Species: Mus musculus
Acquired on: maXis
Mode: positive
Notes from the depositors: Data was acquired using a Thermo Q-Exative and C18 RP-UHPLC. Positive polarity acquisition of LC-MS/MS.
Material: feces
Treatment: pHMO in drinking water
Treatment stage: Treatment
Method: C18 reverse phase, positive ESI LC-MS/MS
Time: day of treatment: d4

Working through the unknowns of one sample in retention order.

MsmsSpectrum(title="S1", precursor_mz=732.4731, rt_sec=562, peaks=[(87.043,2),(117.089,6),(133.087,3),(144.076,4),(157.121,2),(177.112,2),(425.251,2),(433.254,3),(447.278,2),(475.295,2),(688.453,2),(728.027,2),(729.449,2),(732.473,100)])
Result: Small ions: 87.043 C4H7O2+.

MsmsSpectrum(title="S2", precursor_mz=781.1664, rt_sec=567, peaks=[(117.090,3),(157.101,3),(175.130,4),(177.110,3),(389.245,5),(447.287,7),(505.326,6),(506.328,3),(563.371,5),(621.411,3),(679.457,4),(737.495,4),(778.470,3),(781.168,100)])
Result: Small ions: 157.101 C12H13+.

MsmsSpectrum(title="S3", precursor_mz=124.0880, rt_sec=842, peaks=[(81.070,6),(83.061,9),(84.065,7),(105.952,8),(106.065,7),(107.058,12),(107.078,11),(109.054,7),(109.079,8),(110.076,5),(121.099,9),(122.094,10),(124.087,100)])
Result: Ion formula C6H10N3+; adduct and structure open. This scan alone may not settle the call.
